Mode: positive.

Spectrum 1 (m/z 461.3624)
[149.0235 / 100 [C8H5O3+], 57.0709 / 97 [C4H9+], 85.1019 / 82 [C6H13+], 71.0865 / 73 [C5H11+], 99.1174 / 6 [C7H15+], 141.1647 / 5 [C10H21+], 92.0125 / 5, 75.9233 / 5, 321.2071 / 4 [C19H29O4+], 71.9869 / 4, 91.0643 / 4, 65.9163 / 4, 94.9759 / 4, 62.9395 / 3]
ID: Tentatively CC(C)CCCCCCCCOC(=O)c1ccccc1C(=O)OCCCCCCCC(C)C or a related isomer (C29H48O4, [M+H]+). Class: Benzene and substituted derivatives. Estimated probability 0.51. Observed at 2588 s.
Chance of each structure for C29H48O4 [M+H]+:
- CC(C)CCCCCCCCOC(=O)c1ccccc1C(=O)OCCCCCCCC(C)C (16%)
- 1-O-decyl 2-O-undecyl benzene-1,2-dicarboxylate, CCCCCCCCCCCOC(=O)c1ccccc1C(=O)OCCCCCCCCCC (8%)
- CC(C)CCCCCCCCCCOC(=O)c1ccccc1C(=O)OCCCCCC(C)C (5%)
- 1-O-decyl 2-O-(9-methyldecyl) benzene-1,2-dicarboxylate, CCCCCCCCCCOC(=O)c1ccccc1C(=O)OCCCCCCCCC(C)C (4%)
- 2-O-(8-methylnonyl) 1-O-undecyl benzene-1,2-dicarboxylate, CCCCCCCCCCCOC(=O)c1ccccc1C(=O)OCCCCCCCC(C)C (3%)
- none of these (64%)

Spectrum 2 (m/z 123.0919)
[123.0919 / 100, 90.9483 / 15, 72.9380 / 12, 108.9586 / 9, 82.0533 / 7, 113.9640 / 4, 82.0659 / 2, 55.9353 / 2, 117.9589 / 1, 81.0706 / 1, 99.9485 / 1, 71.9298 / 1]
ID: Ion formula probably C7H11N2+. The call may need more than this one scan. Observed at 2593 s.

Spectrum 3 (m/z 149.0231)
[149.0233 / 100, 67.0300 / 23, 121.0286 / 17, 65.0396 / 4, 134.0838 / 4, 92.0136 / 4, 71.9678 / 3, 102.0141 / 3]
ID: Ion formula probably C8H5O3+. May be an in-source fragment. Observed at 2585 s.

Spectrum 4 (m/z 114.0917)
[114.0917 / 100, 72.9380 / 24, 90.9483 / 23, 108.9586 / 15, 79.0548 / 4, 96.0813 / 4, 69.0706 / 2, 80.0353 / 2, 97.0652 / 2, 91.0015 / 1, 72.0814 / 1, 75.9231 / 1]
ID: Ion formula probably C6H12NO+. Observed at 2598 s.

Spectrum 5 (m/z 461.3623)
[57.0709 / 100 [C4H9+], 149.0235 / 96 [C8H5O3+], 85.1019 / 94 [C6H13+], 71.0864 / 83 [C5H11+], 99.1170 / 8 [C7H15+], 170.8094 / 6, 380.1210 / 6, 419.8002 / 6, 218.0646 / 5, 149.9372 / 5, 92.0103 / 5, 218.8751 / 5, 95.9704 / 5, 170.8251 / 5]
ID: Tentatively CC(C)CCCCCCCCOC(=O)c1ccccc1C(=O)OCCCCCCCC(C)C or a related isomer (C29H48O4, [M+H]+). Class: Benzene and substituted derivatives. Estimated probability 0.51. Observed at 2599 s.
Chance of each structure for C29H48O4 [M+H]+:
- CC(C)CCCCCCCCOC(=O)c1ccccc1C(=O)OCCCCCCCC(C)C (16%)
- 1-O-decyl 2-O-undecyl benzene-1,2-dicarboxylate, CCCCCCCCCCCOC(=O)c1ccccc1C(=O)OCCCCCCCCCC (8%)
- CC(C)CCCCCCCCCCOC(=O)c1ccccc1C(=O)OCCCCCC(C)C (5%)
- 1-O-decyl 2-O-(9-methyldecyl) benzene-1,2-dicarboxylate, CCCCCCCCCCOC(=O)c1ccccc1C(=O)OCCCCCCCCC(C)C (4%)
- 2-O-(8-methylnonyl) 1-O-undecyl benzene-1,2-dicarboxylate, CCCCCCCCCCCOC(=O)c1ccccc1C(=O)OCCCCCCCC(C)C (3%)
- none of these (64%)

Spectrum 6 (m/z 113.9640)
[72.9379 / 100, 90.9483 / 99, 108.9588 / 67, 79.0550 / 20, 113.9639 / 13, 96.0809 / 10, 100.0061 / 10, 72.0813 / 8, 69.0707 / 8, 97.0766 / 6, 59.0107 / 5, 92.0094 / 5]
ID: Reads as iron adduct ion (FeC2H4NO+). Estimated probability 0.97. Observed at 2586 s.

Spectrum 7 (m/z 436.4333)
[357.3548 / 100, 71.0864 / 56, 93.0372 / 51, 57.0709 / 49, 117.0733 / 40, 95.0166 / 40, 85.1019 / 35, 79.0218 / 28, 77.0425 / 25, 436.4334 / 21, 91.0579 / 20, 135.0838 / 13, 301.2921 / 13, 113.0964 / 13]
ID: No formula scored well. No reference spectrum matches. Observed at 2583 s.

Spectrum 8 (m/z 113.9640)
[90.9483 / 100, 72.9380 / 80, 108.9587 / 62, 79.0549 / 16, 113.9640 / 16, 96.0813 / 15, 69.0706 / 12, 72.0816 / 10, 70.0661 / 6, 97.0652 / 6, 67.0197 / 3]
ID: Reads as iron adduct ion (FeC2H4NO+). Estimated probability 0.97. Observed at 2597 s.

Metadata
Acquired on: Q Exactive
Study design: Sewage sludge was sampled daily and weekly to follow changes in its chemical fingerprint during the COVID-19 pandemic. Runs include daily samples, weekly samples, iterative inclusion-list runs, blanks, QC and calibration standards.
This injection: run type: blank; method: iterative inclusion list acquisition
Dataset: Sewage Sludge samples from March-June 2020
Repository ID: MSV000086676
